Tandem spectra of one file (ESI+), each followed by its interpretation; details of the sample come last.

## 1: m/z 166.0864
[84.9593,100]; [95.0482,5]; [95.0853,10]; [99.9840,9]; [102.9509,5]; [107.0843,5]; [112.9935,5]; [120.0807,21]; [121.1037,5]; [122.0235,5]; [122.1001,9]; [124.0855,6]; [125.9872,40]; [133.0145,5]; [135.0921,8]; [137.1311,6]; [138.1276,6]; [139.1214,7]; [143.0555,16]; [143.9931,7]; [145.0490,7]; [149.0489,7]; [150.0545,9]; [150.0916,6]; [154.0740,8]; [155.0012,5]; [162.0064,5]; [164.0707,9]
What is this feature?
Ion C9H12NO2+, likely [M+H]+ of C9H11NO2; structure open. Much of the strong signal is not assigned to this ion. Eluted at 3.8 min.

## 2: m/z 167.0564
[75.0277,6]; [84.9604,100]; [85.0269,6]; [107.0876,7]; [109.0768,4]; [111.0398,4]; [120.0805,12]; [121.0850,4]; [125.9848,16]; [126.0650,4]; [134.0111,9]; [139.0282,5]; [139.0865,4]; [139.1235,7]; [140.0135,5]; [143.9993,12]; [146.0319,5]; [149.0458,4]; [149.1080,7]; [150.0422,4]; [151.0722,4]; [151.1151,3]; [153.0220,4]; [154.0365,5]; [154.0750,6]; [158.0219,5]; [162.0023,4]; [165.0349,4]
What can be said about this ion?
No formula scored well. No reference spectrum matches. Eluted at 3.9 min.

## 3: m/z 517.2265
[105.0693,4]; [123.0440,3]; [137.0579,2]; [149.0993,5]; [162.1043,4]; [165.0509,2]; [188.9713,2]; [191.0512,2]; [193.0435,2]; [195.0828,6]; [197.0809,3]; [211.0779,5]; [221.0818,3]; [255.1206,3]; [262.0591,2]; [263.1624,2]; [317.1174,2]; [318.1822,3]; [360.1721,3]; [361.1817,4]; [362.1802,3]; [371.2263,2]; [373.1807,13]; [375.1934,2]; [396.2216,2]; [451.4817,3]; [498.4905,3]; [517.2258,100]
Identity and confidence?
Low-mass fragments fit 105.0693 C8H9+. No formula scored well. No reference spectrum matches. Eluted at 4.6 min.

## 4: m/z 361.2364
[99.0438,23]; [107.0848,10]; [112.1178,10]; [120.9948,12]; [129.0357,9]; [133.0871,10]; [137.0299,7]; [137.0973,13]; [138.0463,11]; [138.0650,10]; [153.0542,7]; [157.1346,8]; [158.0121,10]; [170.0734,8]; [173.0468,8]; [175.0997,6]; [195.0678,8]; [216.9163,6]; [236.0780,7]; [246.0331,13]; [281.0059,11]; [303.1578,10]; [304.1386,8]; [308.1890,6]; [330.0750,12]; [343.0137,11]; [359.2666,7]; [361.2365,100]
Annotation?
Low-mass fragments fit 157.1346 C8H17N2O+, 137.0973 C9H13O+, 133.0871 C6H13O3+. Possible markers: 133.0871 (polyethylene glycol unit). No formula scored well. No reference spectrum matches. Eluted at 5.1 min.

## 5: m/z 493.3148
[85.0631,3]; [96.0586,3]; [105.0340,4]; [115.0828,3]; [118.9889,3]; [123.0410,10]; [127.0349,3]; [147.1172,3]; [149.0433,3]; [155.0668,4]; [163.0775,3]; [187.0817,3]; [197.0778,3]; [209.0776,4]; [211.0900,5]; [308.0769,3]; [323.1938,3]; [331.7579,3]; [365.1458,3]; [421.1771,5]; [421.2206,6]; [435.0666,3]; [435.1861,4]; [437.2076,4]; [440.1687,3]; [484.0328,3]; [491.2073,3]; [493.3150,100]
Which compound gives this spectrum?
Low-mass fragments fit 147.1172 C11H15+. No formula scored well. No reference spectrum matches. Eluted at 5.1 min.

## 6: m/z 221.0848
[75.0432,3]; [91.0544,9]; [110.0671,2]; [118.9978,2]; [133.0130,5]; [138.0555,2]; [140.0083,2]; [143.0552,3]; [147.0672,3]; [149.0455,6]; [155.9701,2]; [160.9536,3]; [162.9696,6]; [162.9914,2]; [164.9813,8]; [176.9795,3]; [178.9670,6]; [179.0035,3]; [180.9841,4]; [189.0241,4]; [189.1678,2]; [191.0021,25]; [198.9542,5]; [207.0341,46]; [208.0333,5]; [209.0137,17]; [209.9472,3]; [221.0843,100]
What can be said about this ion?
Likely siloxane background ion. Confidence 0.95. Eluted at 5.2 min.

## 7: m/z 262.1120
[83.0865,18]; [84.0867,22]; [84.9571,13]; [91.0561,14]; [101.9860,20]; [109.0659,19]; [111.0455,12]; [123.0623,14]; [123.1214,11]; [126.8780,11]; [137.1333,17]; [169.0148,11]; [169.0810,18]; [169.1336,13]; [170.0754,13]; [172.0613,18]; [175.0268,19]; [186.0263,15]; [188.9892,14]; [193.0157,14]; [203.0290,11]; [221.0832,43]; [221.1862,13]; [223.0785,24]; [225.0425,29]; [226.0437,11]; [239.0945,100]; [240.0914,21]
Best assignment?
Low-mass fragments fit 137.1333 C10H17+, 109.0659 C7H9O+, 83.0865 C6H11+. No formula scored well. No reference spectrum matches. Eluted at 5.3 min.

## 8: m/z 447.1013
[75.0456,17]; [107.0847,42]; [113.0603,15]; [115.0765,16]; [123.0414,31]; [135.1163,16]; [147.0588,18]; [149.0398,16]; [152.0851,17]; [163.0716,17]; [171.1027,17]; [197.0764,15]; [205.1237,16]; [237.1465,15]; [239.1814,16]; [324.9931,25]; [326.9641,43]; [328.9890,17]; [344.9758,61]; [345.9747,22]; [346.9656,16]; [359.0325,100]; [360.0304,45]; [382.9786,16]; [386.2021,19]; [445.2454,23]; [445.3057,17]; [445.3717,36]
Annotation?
Low-mass fragments fit 171.1027 C9H15O3+, 135.1163 C10H15+, 115.0765 C6H11O2+, 113.0603 C6H9O2+. No formula scored well. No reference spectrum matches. Eluted at 7.8 min.

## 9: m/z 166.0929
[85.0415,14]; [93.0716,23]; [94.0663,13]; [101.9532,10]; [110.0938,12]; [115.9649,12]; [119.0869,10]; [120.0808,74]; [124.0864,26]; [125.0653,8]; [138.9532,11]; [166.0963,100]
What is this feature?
No formula scored well. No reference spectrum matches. Eluted at 9.3 min.

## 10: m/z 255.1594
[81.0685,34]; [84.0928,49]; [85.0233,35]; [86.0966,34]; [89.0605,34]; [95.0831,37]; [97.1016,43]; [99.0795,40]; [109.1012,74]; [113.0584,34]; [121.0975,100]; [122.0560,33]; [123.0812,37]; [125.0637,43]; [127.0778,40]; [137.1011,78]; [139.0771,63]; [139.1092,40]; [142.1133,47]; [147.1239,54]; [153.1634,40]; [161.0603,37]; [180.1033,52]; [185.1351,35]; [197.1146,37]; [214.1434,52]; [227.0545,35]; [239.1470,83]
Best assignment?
Precursor loses C6H10O4 to 109.1012. Low-mass fragments fit 153.1634 C11H21+, 147.1239 C5H15N4O+, 123.0812 C8H11O+, 109.1012 C8H13+, 97.1016 C7H13+, 89.0605 C4H9O2+, 86.0966 C5H12N+. Possible markers: 89.0605 (polyethylene glycol unit), 86.0966 (leucine or isoleucine immonium). No formula scored well. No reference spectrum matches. Eluted at 9.4 min.

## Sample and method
Source: Eggerthella lenta
Instrument: maXis
Preparation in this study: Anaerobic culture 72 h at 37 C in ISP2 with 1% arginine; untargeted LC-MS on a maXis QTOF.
Method: maXis
Medium: ISP2 with 1% arginine
Strain: DSM11863
Time: 72 h
Setting: anaerobic, 37 C
Data set: UCSF E lenta cultures of 30 isolates
